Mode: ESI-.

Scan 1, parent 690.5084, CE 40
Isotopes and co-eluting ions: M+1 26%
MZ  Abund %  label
78.9574  7
255.2335  100  C16H31O2-
452.2789  3
652.5761  3
670.0853  3
690.5096  16  C37H73NO8P- (precursor)
Annotation: Likely formula C37H74NO8P ([M-H]-, ion C37H73NO8P-). Likely class: Glycerophospholipids. This scan alone may not settle the call. Confidence 0.80. Eluted at 9.5 min.

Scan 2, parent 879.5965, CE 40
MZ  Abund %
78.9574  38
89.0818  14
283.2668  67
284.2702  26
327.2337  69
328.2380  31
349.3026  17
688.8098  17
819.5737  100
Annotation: Composition C49H85NO10P-; not identified further. What was isolated is the M+1 isotope of that ion. Eluted at 9.5 min.

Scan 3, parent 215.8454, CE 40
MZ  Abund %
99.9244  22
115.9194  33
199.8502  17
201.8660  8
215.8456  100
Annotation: Likely inorganic or metal-containing ion. Confidence 0.80. Eluted at 10.4 min.

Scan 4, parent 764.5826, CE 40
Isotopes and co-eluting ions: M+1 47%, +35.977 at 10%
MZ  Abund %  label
78.9574  11
174.8264  3
255.2331  100  C16H31O2-
377.2435  4
532.1445  4
573.1682  4
704.5628  57
Annotation: Likely formula C40H82NO7P ([M+HCOO]-, ion C41H83NO9P-). Likely class: Glycerophospholipids. Confidence 0.96. Eluted at 10.5 min.

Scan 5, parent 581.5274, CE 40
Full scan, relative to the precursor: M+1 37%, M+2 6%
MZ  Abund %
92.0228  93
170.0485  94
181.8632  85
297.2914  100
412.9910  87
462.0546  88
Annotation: Best ion formula, uncertain: C35H69N2O4-. Eluted at 10.5 min.

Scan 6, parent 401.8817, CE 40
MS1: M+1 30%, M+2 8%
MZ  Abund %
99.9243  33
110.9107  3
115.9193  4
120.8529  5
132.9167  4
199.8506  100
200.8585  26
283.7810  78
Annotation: Likely inorganic or metal-containing ion. Confidence 0.80. Eluted at 11.0 min.

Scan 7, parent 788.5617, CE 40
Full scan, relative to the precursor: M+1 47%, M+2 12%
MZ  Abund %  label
78.9576  35
98.9872  8
115.9191  11
178.8295  7
196.0378  8  C5H11NO5P-
281.2874  11
283.2430  27  C21H31-
327.2328  100  C22H31O2-
341.4091  7
478.3263  18
788.5583  33  C46H79NO7P- (precursor)
Annotation: Best ion formula, uncertain: C46H79NO7P-. This spectrum alone may not be enough to confirm it. Confidence 0.73. Eluted at 12.3 min.

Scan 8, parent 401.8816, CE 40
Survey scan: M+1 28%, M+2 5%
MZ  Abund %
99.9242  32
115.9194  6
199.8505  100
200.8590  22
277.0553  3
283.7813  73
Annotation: Likely inorganic or metal-containing ion. Confidence 0.80. Eluted at 12.6 min.

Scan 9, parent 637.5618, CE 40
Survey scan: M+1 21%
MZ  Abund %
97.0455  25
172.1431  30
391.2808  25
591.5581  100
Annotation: Composition C39H74NO5-; not identified further. Likely class: Fatty Acyls. What was isolated is the M+1 isotope of that ion. Confidence 0.98. Eluted at 13.0 min.

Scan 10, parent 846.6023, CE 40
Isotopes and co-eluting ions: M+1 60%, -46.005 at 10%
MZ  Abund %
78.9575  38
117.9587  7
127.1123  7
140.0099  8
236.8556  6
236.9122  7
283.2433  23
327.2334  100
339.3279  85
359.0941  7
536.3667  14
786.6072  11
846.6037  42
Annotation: Composition C49H85NO8P-; not identified further. Eluted at 13.6 min.

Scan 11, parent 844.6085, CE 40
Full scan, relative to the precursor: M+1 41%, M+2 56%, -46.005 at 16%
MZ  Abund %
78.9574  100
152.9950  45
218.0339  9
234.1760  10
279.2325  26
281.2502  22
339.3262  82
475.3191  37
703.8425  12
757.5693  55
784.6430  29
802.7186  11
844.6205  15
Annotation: Composition C46H87NO10P-; not identified further. Eluted at 13.6 min.

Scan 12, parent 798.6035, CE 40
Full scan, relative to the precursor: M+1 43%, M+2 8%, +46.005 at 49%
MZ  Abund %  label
78.9575  55
110.0086  3
115.9191  4
140.0101  4
168.0423  6  C4H11NO4P-
251.0669  3
281.2480  25  C18H33O2-
309.2802  100  C20H37O2-
337.3130  26
388.3214  4
506.3244  5  C25H49NO7P-
632.7756  3
798.6137  32
Annotation: Likely formula C45H86NO8P ([M-H]-, ion C45H85NO8P-). Likely class: Glycerophospholipids. This scan alone may not settle the call. Confidence 0.91. Eluted at 13.7 min.

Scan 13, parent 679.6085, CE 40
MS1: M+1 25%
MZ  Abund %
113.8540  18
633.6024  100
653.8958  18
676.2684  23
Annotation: Likely inorganic or metal-containing ion. Confidence 0.65. Eluted at 14.1 min.

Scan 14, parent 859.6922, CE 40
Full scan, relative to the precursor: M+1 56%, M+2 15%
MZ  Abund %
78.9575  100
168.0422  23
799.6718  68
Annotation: Composition C48H96N2O8P-; not identified further. Some main peaks are unassigned, so the spectrum may be mixed. Eluted at 14.3 min.

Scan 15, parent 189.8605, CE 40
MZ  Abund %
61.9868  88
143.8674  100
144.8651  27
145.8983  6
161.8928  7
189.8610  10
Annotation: Likely inorganic or metal-containing ion. Confidence 0.80. Eluted at 16.3 min.

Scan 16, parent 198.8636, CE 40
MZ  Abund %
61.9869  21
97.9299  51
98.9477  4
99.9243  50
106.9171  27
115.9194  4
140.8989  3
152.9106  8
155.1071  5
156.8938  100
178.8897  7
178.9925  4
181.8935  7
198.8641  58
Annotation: Likely inorganic or metal-containing ion. Confidence 0.80. The spectrum may be mixed. Eluted at 16.3 min.

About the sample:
Organism or sample type: Mus musculus
Mass spectrometer: Thermo Q Exactive Plus Orbitrap
Run details: method: negative ion mode, reversed phase C18; genotype: Fgf21 floxed control (wild type); material: heart; time: 2 weeks post-surgery; treatment: sham surgery (control); sample source: Heart
Dataset: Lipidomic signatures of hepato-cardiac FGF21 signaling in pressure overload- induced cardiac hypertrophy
